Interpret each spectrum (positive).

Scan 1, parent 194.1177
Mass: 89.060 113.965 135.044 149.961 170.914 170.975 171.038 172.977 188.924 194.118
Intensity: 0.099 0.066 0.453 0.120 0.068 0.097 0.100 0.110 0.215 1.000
Ion formula C11H16NO2+; adduct and structure open. Observed at 0.5 min.

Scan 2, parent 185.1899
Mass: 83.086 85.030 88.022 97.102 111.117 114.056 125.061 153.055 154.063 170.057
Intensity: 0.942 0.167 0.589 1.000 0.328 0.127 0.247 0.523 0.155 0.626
Ion C12H25O+, likely [M+H]+ of C12H24O; structure open. Observed at 0.4 min.

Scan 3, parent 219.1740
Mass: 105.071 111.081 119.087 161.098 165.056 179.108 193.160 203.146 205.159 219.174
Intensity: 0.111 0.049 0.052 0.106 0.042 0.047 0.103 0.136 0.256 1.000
Ion formula probably C15H23O+. Observed at 0.5 min.

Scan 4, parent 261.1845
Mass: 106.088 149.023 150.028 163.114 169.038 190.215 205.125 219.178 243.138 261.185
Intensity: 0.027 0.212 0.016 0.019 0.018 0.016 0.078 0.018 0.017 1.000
Ion formula probably C17H25O2+. The call may need more than this one scan. Observed at 0.3 min.

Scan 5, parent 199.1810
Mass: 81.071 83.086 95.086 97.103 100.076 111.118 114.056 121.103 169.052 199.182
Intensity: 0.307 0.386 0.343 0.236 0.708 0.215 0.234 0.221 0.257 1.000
Ion formula probably C11H23N2O+. The call may need more than this one scan. Observed at 0.5 min.

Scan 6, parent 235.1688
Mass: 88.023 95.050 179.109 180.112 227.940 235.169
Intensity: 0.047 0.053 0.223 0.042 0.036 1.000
Ion C15H23O2+, likely [M+H]+ of C15H22O2; structure open. Observed at 0.4 min.

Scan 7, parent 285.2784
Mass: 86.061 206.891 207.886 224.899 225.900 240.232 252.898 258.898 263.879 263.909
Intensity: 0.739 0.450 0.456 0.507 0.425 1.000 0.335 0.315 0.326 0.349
Ion formula probably C18H37O2+. Much of the strong signal is not assigned to this ion. Observed at 0.5 min.

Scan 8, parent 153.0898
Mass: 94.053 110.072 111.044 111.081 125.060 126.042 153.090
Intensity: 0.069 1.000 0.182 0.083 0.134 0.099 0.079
Ion C9H13O2+, likely [M+H]+ of C9H12O2; structure open. Observed at 0.4 min.

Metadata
Organism or sample type: Homo sapiens
MS platform: Q Exactive
Preparation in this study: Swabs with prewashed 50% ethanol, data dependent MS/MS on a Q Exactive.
Extract: 50% ethanol swab
Material: skin or object surface swab
Title: MS Group 4 Person 4.1 through 4.4
